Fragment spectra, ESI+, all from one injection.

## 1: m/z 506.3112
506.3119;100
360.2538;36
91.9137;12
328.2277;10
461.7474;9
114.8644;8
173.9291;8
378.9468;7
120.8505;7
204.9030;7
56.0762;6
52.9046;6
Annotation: C28H44NO7+; most likely C28H43NO7 as [M+H]+. No structure assigned. RT = 4.4 min

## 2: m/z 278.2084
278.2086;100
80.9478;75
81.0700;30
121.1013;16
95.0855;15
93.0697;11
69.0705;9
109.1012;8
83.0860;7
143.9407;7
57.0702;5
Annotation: Fragments with one fitting formula: 109.1012 C8H13+, 95.0855 C7H11+, 83.0860 C6H11+, 81.0700 C6H9+, 57.0702 C4H9+. RT = 5.5 min

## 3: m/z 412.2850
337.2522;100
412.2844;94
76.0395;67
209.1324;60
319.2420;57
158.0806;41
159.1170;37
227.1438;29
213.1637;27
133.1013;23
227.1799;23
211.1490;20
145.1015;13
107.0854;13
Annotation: C26H38NO3+; most likely C26H41NO5 as [M+H-2H2O]+. No structure assigned. Class: Steroids and steroid derivatives. RT = 4.5 min.
Peaks:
76.0395 C2H6NO2+
107.0854 C8H11+
133.1013 C10H13+
145.1015 C11H13+
158.0806 C7H12NO3+
159.1170 C12H15+
209.1324 C16H17+
211.1490 C16H19+
213.1637 C16H21+
227.1438 C16H19O+
227.1799 C17H23+
319.2420 C24H31+ (C2H7NO3 lost)
337.2522 C24H33O+ (C2H5NO2 lost)
412.2844 precursor

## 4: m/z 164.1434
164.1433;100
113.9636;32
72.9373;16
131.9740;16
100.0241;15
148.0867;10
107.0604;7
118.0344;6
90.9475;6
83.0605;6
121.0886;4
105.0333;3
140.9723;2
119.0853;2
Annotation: Ion formula probably C11H18N+. This spectrum alone may not be enough to confirm it. RT = 6.3 min

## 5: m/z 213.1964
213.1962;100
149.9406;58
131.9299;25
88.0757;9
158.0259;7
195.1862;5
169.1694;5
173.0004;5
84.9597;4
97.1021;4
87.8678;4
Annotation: Fragments with one fitting formula: 169.1694 C10H21N2+, 88.0757 C4H10NO+. RT = 4.2 min

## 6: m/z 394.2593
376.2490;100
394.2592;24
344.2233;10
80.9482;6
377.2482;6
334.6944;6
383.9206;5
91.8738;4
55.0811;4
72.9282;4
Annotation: Ion formula probably C22H36NO5+. A better scan would help confirm this. RT = 4.5 min.
Ranked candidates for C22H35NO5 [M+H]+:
CC[N+]1([O-])CC2(C)CCC(O)C34C2CC(C31)C12CCC(CC14)C(O)(CO)C2O, p=0.07
CCN1CC2(C)CCC(O)C34C1C(C(O)C23)C12CC(CCC14)C(O)(CO)C2O, p=0.04
Paniculamine, CC[N+]1([O-])CC2(C)CC(O)CC34C2CC(C31)C12CCC(CC14)C(O)(CO)C2O, p=0.04
something else, p=0.85
Peaks:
376.2490 C22H34NO4+ (H2O lost)
394.2592 precursor

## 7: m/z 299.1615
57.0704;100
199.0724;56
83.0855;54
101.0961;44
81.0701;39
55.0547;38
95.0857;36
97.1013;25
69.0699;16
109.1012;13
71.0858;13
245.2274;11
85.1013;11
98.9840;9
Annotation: Likely Bis(2-butoxyethyl) hydrogen phosphate, CCCCOCCOP(=O)(O)OCCOCCCC (C12H27O6P, [M+H]+). Class: Organic phosphoric acids and derivatives. RT = 6.6 min.
Ranked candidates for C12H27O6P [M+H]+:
Bis(2-butoxyethyl) hydrogen phosphate, CCCCOCCOP(=O)(O)OCCOCCCC, p=0.78
bis[2-(2-methylpropoxy)ethyl] hydrogen phosphate, CC(C)COCCOP(=O)(O)OCCOCC(C)C, p=0.05
something else, p=0.17
Peaks:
55.0547 C4H7+
57.0704 C4H9+ from *CCCC
69.0699 C5H9+
71.0858 C5H11+
81.0701 C6H9+
83.0855 C6H11+
85.1013 C6H13+
95.0857 C7H11+
97.1013 C7H13+
98.9840 H4O4P+
101.0961 C6H13O+ from *CCOCCCC
109.1012 C8H13+
199.0724 C6H16O5P+ from *OP(=O)(O)OCCOCCCC

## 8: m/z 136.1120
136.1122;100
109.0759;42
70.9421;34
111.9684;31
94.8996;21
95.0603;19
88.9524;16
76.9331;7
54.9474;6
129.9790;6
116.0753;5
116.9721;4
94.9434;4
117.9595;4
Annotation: Ion formula probably C9H14N+. RT = 11.9 min

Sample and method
Organism: Homo sapiens
Acquired on: Q Exactive
Study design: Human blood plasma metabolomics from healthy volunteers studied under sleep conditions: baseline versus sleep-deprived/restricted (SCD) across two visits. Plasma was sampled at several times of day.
Sample: extract: methanol-water (4:1); clinical group: sleep deprivation; material: blood plasma; time: Visit1; method: C18 positive mode Q Exactive; sampling clock time: 23:15
Data set: ONR Primary - Human-Plasma
Keywords: GNPS, metabolomics, sleep, humans
